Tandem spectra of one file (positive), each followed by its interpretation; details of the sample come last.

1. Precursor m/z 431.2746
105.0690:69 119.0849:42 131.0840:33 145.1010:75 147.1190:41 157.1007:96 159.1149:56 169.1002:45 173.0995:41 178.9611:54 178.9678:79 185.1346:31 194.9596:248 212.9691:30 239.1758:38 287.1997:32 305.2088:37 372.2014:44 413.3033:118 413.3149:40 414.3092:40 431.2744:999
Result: Ion formula probably C24H40NaO5+. This spectrum alone may not be enough to confirm it. Eluted at 11.6 min. Energy setting: 15.

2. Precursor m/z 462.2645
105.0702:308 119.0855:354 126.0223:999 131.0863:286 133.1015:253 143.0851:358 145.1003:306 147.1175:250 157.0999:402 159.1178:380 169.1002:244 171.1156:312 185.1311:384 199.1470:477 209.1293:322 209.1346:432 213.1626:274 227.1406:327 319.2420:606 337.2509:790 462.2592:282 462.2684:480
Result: Ion formula probably C26H40NO4S+. Confidence 0.64. Eluted at 11.2 min. Energy setting: 15.
Peaks: 462.2684 = precursor | 319.2420 = C24H31+ (loss of C2H9NO4S) | 209.1346 = C16H17+ | 159.1178 = C12H15+ | 147.1175 = C11H15+ | 143.0851 = C11H11+ | 133.1015 = C10H13+ | 131.0863 = C10H11+ | 126.0223 = C2H8NO3S+ | 119.0855 = C9H11+ | 105.0702 = C8H9+

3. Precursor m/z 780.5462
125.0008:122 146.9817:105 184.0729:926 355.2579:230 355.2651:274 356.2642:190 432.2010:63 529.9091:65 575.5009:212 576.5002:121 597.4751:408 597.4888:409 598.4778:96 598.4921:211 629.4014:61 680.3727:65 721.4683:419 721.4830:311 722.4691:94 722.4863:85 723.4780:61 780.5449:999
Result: No confident formula. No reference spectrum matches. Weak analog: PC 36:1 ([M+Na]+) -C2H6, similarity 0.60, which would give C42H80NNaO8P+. The spectrum may be mixed. Eluted at 11.5 min. Energy setting: 15.

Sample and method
Acquired on: Waters SYNAPT G2-S
